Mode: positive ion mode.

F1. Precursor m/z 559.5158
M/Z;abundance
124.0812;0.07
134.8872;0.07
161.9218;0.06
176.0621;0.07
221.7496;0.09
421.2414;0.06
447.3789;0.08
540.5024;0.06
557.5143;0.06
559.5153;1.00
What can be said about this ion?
Best ion formula, uncertain: C34H68N2NaO2+. This ion alone may not settle the call. Eluted at 10.5 min.

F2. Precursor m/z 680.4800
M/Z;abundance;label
495.2679;0.69;C30H40O4P+
496.2665;0.30;
551.3284;0.93;C34H48O4P+
552.3306;0.25;
554.3353;0.13;C33H49NO4P+
607.3909;1.00;C38H56O4P+ (C4H11N lost)
608.3954;0.27;
609.3984;0.11;
663.4543;0.39;C42H64O4P+ (NH3 lost)
664.4545;0.24;
Annotation?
Likely Tris(2,4-di-tert-butylphenyl)phosphate, CC(C)(C)c1ccc(OP(=O)(Oc2ccc(C(C)(C)C)cc2C(C)(C)C)Oc2ccc(C(C)(C)C)cc2C(C)(C)C)c(C(C)(C)C)c1 (C42H63O4P, [M+NH4]+). Class: Organic phosphoric acids and derivatives. Estimated probability 0.72. Eluted at 12.9 min.
Structure candidates for C42H63O4P [M+NH4]+, most likely first: Tris(2,4-di-tert-butylphenyl)phosphate, CC(C)(C)c1ccc(OP(=O)(Oc2ccc(C(C)(C)C)cc2C(C)(C)C)Oc2ccc(C(C)(C)C)cc2C(C)(C)C)c(C(C)(C)C)c1 (72%); something else (28%)

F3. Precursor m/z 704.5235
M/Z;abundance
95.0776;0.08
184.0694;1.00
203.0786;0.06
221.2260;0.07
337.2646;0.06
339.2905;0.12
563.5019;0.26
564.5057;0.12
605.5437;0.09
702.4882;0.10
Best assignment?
Composition C38H75NO8P+; not identified further. Eluted at 10.0 min.

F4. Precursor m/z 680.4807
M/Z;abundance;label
82.0683;0.19;
253.0690;0.18;
495.2658;1.00;C30H40O4P+
496.2667;0.24;
551.3271;0.93;C34H48O4P+
552.3283;0.49;
607.3900;0.96;C38H56O4P+ (C4H11N lost)
608.3897;0.18;
663.4550;0.92;C42H64O4P+ (NH3 lost)
664.4565;0.31;
What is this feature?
Likely Tris(2,4-di-tert-butylphenyl)phosphate, CC(C)(C)c1ccc(OP(=O)(Oc2ccc(C(C)(C)C)cc2C(C)(C)C)Oc2ccc(C(C)(C)C)cc2C(C)(C)C)c(C(C)(C)C)c1 (C42H63O4P, [M+NH4]+). Class: Organic phosphoric acids and derivatives. Estimated probability 0.76. Eluted at 12.8 min.
Structure candidates for C42H63O4P [M+NH4]+, most likely first: Tris(2,4-di-tert-butylphenyl)phosphate, CC(C)(C)c1ccc(OP(=O)(Oc2ccc(C(C)(C)C)cc2C(C)(C)C)Oc2ccc(C(C)(C)C)cc2C(C)(C)C)c(C(C)(C)C)c1 (76%); something else (24%)

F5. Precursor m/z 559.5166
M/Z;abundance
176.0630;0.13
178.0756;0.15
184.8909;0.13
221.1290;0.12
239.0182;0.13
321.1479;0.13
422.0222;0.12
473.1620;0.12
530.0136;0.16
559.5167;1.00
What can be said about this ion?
Best ion formula, uncertain: C34H68N2NaO2+. This ion alone may not settle the call. Eluted at 11.2 min.

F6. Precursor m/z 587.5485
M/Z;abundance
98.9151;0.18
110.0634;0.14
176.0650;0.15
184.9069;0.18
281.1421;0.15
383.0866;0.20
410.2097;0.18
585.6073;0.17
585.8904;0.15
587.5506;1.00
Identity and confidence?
Best ion formula, uncertain: C36H72N2NaO2+. This ion alone may not settle the call. Much of the strong signal is not assigned to this ion. Eluted at 10.4 min.

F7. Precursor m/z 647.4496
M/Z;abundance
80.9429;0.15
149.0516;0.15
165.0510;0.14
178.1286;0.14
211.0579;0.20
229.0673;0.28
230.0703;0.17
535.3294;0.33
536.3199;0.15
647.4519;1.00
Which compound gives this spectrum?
Best ion formula, uncertain: C36H64NaO8+. This ion alone may not settle the call. Eluted at 11.0 min.

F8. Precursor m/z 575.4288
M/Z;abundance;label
153.0545;0.02;C8H9O3+
181.0449;0.02;
351.1794;0.08;C17H28NaO6+
352.1794;0.03;
463.3018;0.35;C25H44NaO6+
464.3089;0.13;
465.3141;0.03;
509.2029;0.03;
572.5632;0.03;
575.4315;1.00;precursor
Which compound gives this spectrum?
Best ion formula, uncertain: C33H60NaO6+. Estimated probability 0.54. Eluted at 11.7 min.

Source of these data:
Acquired on: maXis
Study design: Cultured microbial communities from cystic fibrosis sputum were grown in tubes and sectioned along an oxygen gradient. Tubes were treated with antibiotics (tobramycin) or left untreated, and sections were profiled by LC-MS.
Run type: blank
Data set: 3D WinCF Tubes
Repository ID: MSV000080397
